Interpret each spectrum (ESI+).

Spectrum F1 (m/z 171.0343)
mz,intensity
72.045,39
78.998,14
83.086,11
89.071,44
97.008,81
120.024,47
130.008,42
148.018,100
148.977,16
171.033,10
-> Formula: undetermined. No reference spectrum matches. tR 8.5 min.

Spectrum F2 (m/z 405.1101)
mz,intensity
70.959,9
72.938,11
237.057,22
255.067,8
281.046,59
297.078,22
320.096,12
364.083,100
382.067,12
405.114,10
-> Probably not a sample metabolite as such: iron adduct ion, FeC18H25N2O5+. tR 8.5 min.

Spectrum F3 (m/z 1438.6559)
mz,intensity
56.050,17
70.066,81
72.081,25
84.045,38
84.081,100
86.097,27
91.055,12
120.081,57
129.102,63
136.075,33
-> Fragments with one fitting formula: 129.102 C6H13N2O+, 120.081 C8H10N+, 91.055 C7H7+, 86.097 C5H12N+, 84.081 C5H10N+, 84.045 C4H6NO+, 72.081 C4H10N+, 70.066 C4H8N+. Possible markers: 120.081 (phenylalanine immonium), 86.097 (leucine or isoleucine immonium), 84.081 (lysine or pipecolate immonium). Formula: undetermined. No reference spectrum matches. tR 8.3 min.

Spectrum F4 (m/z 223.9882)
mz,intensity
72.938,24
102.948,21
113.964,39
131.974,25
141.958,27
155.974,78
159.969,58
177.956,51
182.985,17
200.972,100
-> Reads as inorganic or metal-containing ion. tR 8.2 min.

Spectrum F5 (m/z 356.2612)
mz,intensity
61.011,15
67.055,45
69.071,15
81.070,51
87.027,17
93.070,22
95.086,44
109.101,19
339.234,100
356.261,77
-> Fragments with one fitting formula: 109.101 C8H13+, 95.086 C7H11+, 93.070 C7H9+, 81.070 C6H9+, 69.071 C5H9+, 67.055 C5H7+. Formula: undetermined. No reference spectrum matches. tR 8.4 min.

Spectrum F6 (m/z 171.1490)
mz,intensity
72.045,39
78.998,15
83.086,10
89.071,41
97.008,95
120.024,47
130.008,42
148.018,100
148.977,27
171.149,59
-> Best ion formula, uncertain: C9H19N2O+. Possibly formed in the source. Much of the strong signal is not assigned to this ion. tR 8.3 min.

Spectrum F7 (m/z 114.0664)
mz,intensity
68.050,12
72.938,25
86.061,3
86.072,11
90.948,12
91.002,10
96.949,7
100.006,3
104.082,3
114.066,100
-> Best ion formula, uncertain: C4H8N3O+. tR 8.3 min.

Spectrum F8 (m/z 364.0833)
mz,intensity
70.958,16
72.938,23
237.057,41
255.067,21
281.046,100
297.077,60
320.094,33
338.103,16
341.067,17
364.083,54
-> Probably not a sample metabolite as such: iron adduct ion, FeC16H22NO5+. tR 8.5 min.

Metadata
Organism or sample type: Homo sapiens
Study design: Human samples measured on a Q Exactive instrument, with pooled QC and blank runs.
Method: Q Exactive
Title: data grenoble-08-06-2020-blabla
MassIVE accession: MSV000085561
